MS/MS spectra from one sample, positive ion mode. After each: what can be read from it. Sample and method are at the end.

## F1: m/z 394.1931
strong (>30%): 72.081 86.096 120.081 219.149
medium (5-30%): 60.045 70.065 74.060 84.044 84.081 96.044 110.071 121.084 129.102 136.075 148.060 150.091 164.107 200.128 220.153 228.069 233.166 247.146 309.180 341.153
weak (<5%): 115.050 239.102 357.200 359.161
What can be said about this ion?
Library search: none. Formula: undetermined. Small ions: 86.096 C5H12N+, 84.081 C5H10N+, 84.044 C4H6NO+, 74.060 C3H8NO+, 72.081 C4H10N+, 70.065 C4H8N+, 60.045 C2H6NO+. Commonly read as 86.096 (leucine or isoleucine immonium), 70.065 (proline immonium), though other structures fit. Retention 1.5 min.

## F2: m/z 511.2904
strong (>30%): 112.112 [C7H14N+] 129.139 [C7H17N2+] 136.076 [C8H10NO+] 267.167 [C9H23N4O5+] 511.292 [C28H39N4O5+ (precursor)]
medium (5-30%): 58.065 [C3H8N+] 70.065 [C4H8N+] 72.081 [C4H10N+] 74.060 [C3H8NO+] 84.045 [C4H6NO+] 84.081 [C5H10N+] 86.096 [C5H12N+] 110.071 [C5H8N3+] 116.071 [C5H10NO2+] 118.086 [C5H12NO2+] 120.081 154.084 [C6H10N4O+•] 155.118 [C8H15N2O+] 215.139 [C10H19N2O3+] 219.135 [C9H19N2O4+] 265.118 [C13H17N2O4+] 268.171 283.103 [C11H15N4O5+] 366.136 [C21H20NO5+] 437.207 [C25H29N2O5+ loss of C3H10N2] 438.209 494.265 [C28H36N3O5+ loss of NH3]
weak (<5%): 130.142
Which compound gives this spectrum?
Likely formula C28H38N4O5 ([M+H]+, ion C28H39N4O5+). A better scan would help confirm this. Retention 1.6 min.
Ranked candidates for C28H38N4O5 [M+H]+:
NCCCNCCCCNCCCN(C(=O)C=Cc1ccc(O)cc1)C(=O)C=Cc1ccc(O)c(O)c1, p=19%
O=C1CC(c2ccc(O)cc2)NCCCNCCCCN(C(=O)C=Cc2ccc(O)c(O)c2)CCCN1 (in silico), p=5%
other, p=76%

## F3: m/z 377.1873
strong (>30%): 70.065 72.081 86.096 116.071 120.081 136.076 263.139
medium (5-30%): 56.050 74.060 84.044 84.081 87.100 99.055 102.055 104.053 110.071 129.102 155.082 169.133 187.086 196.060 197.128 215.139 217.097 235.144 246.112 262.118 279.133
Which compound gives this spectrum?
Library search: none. Formula: undetermined. Small ions: 116.071 C5H10NO2+, 102.055 C4H8NO2+, 99.055 C4H7N2O+, 86.096 C5H12N+, 84.081 C5H10N+, 84.044 C4H6NO+, 74.060 C3H8NO+, 72.081 C4H10N+, 70.065 C4H8N+, 56.050 C3H6N+. Commonly read as 86.096 (leucine or isoleucine immonium), 84.081 (lysine or pipecolate immonium), 70.065 (proline immonium), though other structures fit. Retention 1.6 min.

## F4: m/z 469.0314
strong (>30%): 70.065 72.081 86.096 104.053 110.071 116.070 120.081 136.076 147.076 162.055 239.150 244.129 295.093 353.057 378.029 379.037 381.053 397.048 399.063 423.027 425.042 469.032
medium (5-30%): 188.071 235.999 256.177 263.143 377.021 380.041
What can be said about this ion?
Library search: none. Tentative formulas, best first: C13H19N4O9P2S+ 0.14. Mass differences fit CO2 to 425.042, CH2O2 to 423.027. Small ions: 147.076 C5H11N2O3+, 116.070 C5H10NO2+, 86.096 C5H12N+, 72.081 C4H10N+, 70.065 C4H8N+. Commonly read as 86.096 (leucine or isoleucine immonium), 70.065 (proline immonium), though other structures fit. Retention 1.7 min.

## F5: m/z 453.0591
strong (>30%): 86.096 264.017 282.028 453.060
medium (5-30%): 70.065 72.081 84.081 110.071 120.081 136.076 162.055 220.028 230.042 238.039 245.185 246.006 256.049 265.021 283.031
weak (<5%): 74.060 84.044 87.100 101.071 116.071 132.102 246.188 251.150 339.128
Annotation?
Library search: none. Tentative formulas, best first: C18H17N2O10S+ 0.36. Small ions: 86.096 C5H12N+, 84.081 C5H10N+, 72.081 C4H10N+, 70.065 C4H8N+. Commonly read as 86.096 (leucine or isoleucine immonium), though other structures fit. Retention 1.7 min.

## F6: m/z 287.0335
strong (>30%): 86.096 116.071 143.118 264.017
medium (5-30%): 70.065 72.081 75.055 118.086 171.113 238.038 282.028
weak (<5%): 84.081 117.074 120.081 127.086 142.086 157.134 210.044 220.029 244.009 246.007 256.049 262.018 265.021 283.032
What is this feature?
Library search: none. Formula: undetermined. Small ions: 86.096 C5H12N+, 75.055 C2H7N2O+, 72.081 C4H10N+, 70.065 C4H8N+. Commonly read as 86.096 (leucine or isoleucine immonium), though other structures fit. Retention 1.7 min.

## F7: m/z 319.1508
strong (>30%): 173.128 277.129 [C13H17N4O3+ loss of CH2N2] 302.124 [C14H16N5O3+ loss of NH3] 319.151 [C14H19N6O3+ (precursor)]
medium (5-30%): 86.096 [C5H12N+] 174.132 188.070 [C11H10NO2+] 201.123 231.076 [C12H11N2O3+ loss of C2H8N4] 233.140 [C12H17N4O+ loss of C2H2N2O2] 259.118 [C13H15N4O2+ loss of CH4N2O] 278.132 284.114 [C14H14N5O2+ loss of H2O + NH3] 303.127
weak (<5%): 60.045 60.056 70.065 72.081 [C4H10N+] 87.055 [C3H7N2O+] 111.055 128.107 132.044 146.060 159.092 187.087 205.097 260.124 301.141
Identity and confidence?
Ion formula probably C14H19N6O3+. A better scan would help confirm this. Retention 1.7 min.

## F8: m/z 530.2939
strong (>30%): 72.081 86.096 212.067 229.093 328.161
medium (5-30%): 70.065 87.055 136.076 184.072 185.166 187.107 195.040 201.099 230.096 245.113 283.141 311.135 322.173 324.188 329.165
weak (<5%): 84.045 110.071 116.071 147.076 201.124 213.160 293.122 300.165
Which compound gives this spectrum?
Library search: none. Formula: undetermined. Small ions: 87.055 C3H7N2O+, 86.096 C5H12N+, 72.081 C4H10N+, 70.065 C4H8N+. Commonly read as 70.065 (proline immonium), though other structures fit. Retention 1.6 min.

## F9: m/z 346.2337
strong (>30%): 86.096 [C5H12N+] 199.180 [C11H23N2O+]
medium (5-30%): 70.065 [C4H8N+] 72.081 [C4H10N+] 87.100 140.068 200.184 215.139 [C10H19N2O3+] 227.175 [C12H23N2O2+]
weak (<5%): 116.071 120.066 129.102 233.149 [C10H21N2O4+] 328.223
Best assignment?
[M+H]+ of C16H31N3O5; a weak lead is Leu-Leu-Thr, CC(C)CC(N)C(=O)NC(CC(C)C)C(=O)NC(C(=O)O)C(C)O or something close to it. Likely class: Polypeptides. Retention 1.6 min.

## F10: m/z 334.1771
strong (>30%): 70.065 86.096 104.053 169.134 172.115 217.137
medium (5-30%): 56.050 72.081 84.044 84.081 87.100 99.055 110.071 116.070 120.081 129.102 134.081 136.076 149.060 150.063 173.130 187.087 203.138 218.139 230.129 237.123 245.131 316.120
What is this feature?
Ion formula probably C17H24N3O4+. Retention 1.5 min.

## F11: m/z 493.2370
strong (>30%): 72.081 [C4H10N+] 86.096 [C5H12N+] 116.071 [C5H10NO2+] 136.075 [C8H10NO+] 164.107 [C10H14NO+] 200.128 [C10H18NO3+] 307.165 325.175 332.170 343.186
medium (5-30%): 70.065 [C4H8N+] 73.029 [C3H5O2+] 84.045 [C4H6NO+] 84.081 [C5H10N+] 101.071 [C4H9N2O+] 102.055 [C4H8NO2+] 104.053 120.080 166.123 [C10H16NO+] 182.118 [C10H16NO2+] 200.103 [C8H14N3O3+] 201.086 229.154 [C11H21N2O3+] 231.097 249.159 [C14H21N2O2+] 308.168 344.189 475.227 [C20H32N6NaO6+ loss of H2O]
What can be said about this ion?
Likely formula C20H34N6O7 ([M+Na]+, ion C20H34N6NaO7+). A better scan would help confirm this. Retention 1.6 min.

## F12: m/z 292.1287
strong (>30%): 188.070 [C11H10NO2+] 205.097 [C11H13N2O2+ loss of C3H5NO2]
medium (5-30%): 60.045 [C2H6NO+] 86.096 [C5H12N+] 115.050 [C4H7N2O2+] 130.065 [C9H8N+] 132.081 [C9H10N+] 146.060 [C9H8NO+] 159.092 [C10H11N2+] 189.074 206.100 246.123 [C13H16N3O2+ loss of CH2O2] 292.128 [C14H18N3O4+ (precursor)]
weak (<5%): 70.029 70.065 72.081 84.081 85.039 110.071 120.081 144.081 [C10H10N+] 187.086 245.092 274.118
Identity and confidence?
[M+H]+ of C14H17N3O4; probably NC(CO)C(=O)NC(Cc1c[nH]c2ccccc12)C(=O)O or a near isomer. Likely class: Carboxylic acids and derivatives. Retention 1.5 min.
Ranked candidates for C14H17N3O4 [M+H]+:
NC(CO)C(=O)NC(Cc1c[nH]c2ccccc12)C(=O)O, p=73%
other, p=27%

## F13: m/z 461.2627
strong (>30%): 72.081 [C4H10N+] 86.096 [C5H12N+] 148.060 [C5H10NO4+] 197.128 [C10H17N2O2+] 247.129 [C10H19N2O5+]
medium (5-30%): 70.065 [C4H8N+] 73.084 84.044 [C4H6NO+] 110.071 [C5H8N3+] 116.071 [C5H10NO2+] 136.076 [C8H10NO+] 142.123 [C8H16NO+] 173.129 [C8H17N2O2+] 183.113 [C9H15N2O2+] 187.108 [C8H15N2O3+] 187.144 [C9H19N2O2+] 201.123 [C9H17N2O3+] 215.139 [C10H19N2O3+] 229.118 [C10H17N2O4+] 242.151 [C11H20N3O3+] 248.132 255.131 296.196 [C15H26N3O3+]
weak (<5%): 74.060 [C3H8NO+] 84.081 [C5H10N+] 87.100 102.055 [C4H8NO2+] 162.055 [C9H8NO2+]
Annotation?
Likely formula C20H36N4O8 ([M+H]+, ion C20H37N4O8+). A better scan would help confirm this. Retention 1.7 min.

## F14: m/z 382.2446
strong (>30%): 110.071 [C5H8N3+] 223.155 [C11H19N4O+] 251.151 [C12H19N4O2+]
medium (5-30%): 70.065 [C4H8N+] 72.081 [C4H10N+] 86.096 [C5H12N+] 138.066 [C6H8N3O+] 178.134 [C10H16N3+] 224.159 252.153 382.246 [C18H32N5O4+ (precursor)]
weak (<5%): 74.060 [C3H8NO+] 84.044 84.081 [C5H10N+] 111.075 120.081 129.102 130.086 136.076 138.053 171.076 189.087 206.129 217.082 245.186 269.162 293.147 346.223
What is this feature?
[M+H]+ of C18H31N5O4; a weak lead is CCC(C)C(NC(=O)C(Cc1cnc[nH]1)NC(=O)C(N)CC(C)C)C(=O)O or something close to it. Likely class: Polypeptides. Retention 1.6 min.

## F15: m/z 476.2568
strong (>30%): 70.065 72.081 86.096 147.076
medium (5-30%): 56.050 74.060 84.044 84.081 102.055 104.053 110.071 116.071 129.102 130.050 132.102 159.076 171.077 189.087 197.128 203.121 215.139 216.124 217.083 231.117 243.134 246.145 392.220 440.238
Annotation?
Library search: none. Tentative formulas, best first: C25H38N3O4S+ 0.09. Small ions: 159.076 C6H11N2O3+, 147.076 C5H11N2O3+, 130.050 C5H8NO3+, 116.071 C5H10NO2+, 102.055 C4H8NO2+, 86.096 C5H12N+, 84.081 C5H10N+, 84.044 C4H6NO+, 74.060 C3H8NO+, 72.081 C4H10N+, 70.065 C4H8N+, 56.050 C3H6N+. Commonly read as 86.096 (leucine or isoleucine immonium), 84.044 (glutamate or glutamine fragment), 70.065 (proline immonium), though other structures fit. Retention 1.5 min.

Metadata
Sample origin: Mus musculus
MS platform: Q Exactive
Preparation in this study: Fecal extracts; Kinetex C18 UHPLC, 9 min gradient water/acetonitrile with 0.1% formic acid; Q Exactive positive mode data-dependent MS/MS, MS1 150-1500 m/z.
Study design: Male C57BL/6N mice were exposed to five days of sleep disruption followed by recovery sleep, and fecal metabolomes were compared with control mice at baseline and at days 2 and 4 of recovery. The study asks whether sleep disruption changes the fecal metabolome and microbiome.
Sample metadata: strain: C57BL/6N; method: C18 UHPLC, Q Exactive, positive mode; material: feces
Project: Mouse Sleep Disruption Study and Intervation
Tags: Sleep Disruption
